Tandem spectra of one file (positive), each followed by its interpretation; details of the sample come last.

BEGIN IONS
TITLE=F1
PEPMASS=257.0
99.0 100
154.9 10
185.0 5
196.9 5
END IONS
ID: Reads as inorganic or metal-containing ion. Observed at 3.9 min.

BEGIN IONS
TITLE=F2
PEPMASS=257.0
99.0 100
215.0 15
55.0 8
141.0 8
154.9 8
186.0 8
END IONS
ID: Reads as inorganic or metal-containing ion. This scan alone may not settle the call. Observed at 3.9 min.

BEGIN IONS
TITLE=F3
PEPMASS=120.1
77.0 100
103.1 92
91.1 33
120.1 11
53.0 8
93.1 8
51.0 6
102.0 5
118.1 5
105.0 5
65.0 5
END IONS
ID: Ion formula probably C5H14NS+. The call may need more than this one scan. Observed at 4.0 min.

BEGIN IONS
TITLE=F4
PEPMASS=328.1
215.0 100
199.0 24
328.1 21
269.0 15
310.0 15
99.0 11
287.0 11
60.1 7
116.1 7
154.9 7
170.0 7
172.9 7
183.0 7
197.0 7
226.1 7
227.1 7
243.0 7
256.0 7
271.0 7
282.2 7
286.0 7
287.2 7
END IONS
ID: Reads as inorganic or metal-containing ion. This scan alone may not settle the call. Observed at 4.0 min.

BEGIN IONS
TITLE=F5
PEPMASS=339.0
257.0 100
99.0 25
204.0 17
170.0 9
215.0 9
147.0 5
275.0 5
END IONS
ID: Reads as inorganic or metal-containing ion. Observed at 4.0 min.

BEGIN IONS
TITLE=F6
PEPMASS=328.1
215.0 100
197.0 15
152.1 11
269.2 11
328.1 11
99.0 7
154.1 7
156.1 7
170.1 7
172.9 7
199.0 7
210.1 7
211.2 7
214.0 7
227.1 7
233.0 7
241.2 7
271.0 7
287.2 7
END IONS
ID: Reads as inorganic or metal-containing ion. This scan alone may not settle the call. Observed at 4.0 min.

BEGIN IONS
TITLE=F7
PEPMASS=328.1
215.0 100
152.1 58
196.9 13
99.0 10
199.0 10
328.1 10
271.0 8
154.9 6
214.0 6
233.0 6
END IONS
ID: Reads as inorganic or metal-containing ion. Observed at 4.1 min.

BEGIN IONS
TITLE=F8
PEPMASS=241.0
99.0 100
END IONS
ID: Reads as inorganic or metal-containing ion. Observed at 4.1 min.

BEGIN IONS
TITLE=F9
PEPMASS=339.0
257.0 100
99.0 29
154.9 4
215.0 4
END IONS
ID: Reads as inorganic or metal-containing ion. Observed at 4.1 min.

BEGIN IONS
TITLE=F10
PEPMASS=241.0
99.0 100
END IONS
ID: Reads as inorganic or metal-containing ion. Observed at 4.1 min.

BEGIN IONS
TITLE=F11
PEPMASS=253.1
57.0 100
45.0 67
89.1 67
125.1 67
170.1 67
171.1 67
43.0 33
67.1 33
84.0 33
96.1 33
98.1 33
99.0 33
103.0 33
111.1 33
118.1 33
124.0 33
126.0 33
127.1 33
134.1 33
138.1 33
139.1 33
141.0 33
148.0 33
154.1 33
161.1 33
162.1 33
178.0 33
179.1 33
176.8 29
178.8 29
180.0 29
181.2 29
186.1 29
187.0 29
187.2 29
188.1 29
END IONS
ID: Ion formula probably C12H22NaO4+. The call may need more than this one scan. Observed at 4.2 min.

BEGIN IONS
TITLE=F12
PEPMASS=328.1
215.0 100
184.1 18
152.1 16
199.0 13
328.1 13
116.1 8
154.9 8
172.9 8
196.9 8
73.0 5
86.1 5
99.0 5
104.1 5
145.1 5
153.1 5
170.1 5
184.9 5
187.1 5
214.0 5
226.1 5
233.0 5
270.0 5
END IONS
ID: Reads as inorganic or metal-containing ion. This scan alone may not settle the call. Observed at 4.2 min.

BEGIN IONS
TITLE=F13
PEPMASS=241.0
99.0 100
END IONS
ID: Reads as inorganic or metal-containing ion. Observed at 4.2 min.

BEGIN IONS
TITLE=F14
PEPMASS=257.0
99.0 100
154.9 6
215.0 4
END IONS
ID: Reads as inorganic or metal-containing ion. Observed at 4.2 min.

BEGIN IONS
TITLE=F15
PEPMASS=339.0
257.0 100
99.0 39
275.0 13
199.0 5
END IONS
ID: Reads as inorganic or metal-containing ion. Observed at 4.2 min.

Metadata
Source: Homo sapiens
Acquired on: ABI Sciex 6600 TripleTOF
Material: breast cancer cells
Strain: MCF-7
Genotype: YEATS5 knockdown
This injection: sample source: MCF-7 cell; chromatography: Reversed phase; ACQUITY UPLC BEH Amide (100 x 2.1mm,1.7um)
Project: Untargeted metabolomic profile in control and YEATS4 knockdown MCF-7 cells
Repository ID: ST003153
